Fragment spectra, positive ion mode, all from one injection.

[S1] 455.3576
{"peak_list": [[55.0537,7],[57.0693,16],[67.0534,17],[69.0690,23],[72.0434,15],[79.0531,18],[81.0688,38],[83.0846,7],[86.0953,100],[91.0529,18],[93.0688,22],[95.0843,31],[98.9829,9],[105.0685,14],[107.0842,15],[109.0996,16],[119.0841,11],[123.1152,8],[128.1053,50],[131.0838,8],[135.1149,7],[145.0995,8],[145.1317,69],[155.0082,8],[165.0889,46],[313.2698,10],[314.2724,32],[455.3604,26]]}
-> By mass alone: 67.0534 C5H7+, 57.0693 C4H9+, 55.0537 C4H7+. It comes off at 8.0 min.

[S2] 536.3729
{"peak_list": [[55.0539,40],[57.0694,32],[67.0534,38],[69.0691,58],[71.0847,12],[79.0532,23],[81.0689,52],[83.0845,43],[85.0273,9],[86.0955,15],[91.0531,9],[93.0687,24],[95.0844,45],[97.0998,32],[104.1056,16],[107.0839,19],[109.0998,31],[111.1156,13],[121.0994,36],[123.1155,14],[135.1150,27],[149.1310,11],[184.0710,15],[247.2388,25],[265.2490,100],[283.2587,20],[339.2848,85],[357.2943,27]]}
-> By mass alone: 71.0847 C5H11+, 69.0691 C5H9+, 67.0534 C5H7+, 57.0694 C4H9+, 55.0539 C4H7+. It comes off at 8.0 min.

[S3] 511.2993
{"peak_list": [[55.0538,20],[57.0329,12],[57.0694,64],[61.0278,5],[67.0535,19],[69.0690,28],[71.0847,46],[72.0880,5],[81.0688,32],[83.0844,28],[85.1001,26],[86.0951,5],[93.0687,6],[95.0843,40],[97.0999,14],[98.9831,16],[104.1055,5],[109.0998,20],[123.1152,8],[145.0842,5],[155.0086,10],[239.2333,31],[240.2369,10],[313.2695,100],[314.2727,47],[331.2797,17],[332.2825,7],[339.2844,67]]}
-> By mass alone: 71.0847 C5H11+, 67.0535 C5H7+, 61.0278 C2H5O2+, 57.0694 C4H9+, 57.0329 C3H5O+, 55.0538 C4H7+. It comes off at 8.0 min.

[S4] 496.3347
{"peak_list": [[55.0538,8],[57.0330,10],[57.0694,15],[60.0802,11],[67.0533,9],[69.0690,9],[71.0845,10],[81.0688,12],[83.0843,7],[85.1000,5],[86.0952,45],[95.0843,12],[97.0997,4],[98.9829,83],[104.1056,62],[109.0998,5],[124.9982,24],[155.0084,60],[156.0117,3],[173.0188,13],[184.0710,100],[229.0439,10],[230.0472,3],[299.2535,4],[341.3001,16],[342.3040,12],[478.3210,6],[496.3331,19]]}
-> By mass alone: 60.0802 C3H10N+, 57.0694 C4H9+, 57.0330 C3H5O+, 55.0538 C4H7+. It comes off at 8.0 min.

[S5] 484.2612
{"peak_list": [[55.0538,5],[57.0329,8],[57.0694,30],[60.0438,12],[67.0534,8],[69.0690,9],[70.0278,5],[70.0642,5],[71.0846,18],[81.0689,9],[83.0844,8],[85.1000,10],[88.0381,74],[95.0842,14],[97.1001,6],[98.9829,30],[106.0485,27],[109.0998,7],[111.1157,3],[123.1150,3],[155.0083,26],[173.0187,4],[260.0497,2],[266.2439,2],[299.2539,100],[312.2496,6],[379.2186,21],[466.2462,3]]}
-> By mass alone: 67.0534 C5H7+, 60.0438 C2H6NO+, 57.0694 C4H9+, 57.0329 C3H5O+. It comes off at 8.0 min.

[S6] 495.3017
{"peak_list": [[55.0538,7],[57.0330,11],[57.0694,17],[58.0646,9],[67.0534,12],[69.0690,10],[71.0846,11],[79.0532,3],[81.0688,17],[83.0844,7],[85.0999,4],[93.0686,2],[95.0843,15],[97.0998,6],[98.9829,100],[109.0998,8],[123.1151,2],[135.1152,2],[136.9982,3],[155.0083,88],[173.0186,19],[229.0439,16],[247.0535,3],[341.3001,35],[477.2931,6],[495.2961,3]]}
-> By mass alone: 69.0690 C5H9+, 67.0534 C5H7+, 58.0646 C3H8N+, 57.0694 C4H9+, 57.0330 C3H5O+, 55.0538 C4H7+. It comes off at 8.0 min.

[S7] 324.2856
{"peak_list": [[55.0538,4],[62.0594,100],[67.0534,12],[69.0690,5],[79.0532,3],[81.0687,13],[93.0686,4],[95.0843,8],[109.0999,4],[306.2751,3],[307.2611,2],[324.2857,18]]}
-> By mass alone: 67.0534 C5H7+, 62.0594 C2H8NO+. It comes off at 8.0 min.

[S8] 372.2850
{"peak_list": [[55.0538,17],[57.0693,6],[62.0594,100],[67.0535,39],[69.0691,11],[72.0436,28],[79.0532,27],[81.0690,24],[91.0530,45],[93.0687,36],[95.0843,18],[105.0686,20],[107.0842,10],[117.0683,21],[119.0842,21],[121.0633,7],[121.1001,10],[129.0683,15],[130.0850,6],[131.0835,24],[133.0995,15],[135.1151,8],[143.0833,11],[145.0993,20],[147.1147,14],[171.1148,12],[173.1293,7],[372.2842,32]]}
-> By mass alone: 72.0436 C3H6NO+, 69.0691 C5H9+, 67.0535 C5H7+, 62.0594 C2H8NO+, 57.0693 C4H9+, 55.0538 C4H7+. It comes off at 8.0 min.

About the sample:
Organism or sample type: Mus musculus
Mass spectrometer: Q Exactive
Strain: C57BL/6J
Method: Q Exactive
Material: feces
Title: Hyperglycemic Gut Antibiotic Resilience
Keywords: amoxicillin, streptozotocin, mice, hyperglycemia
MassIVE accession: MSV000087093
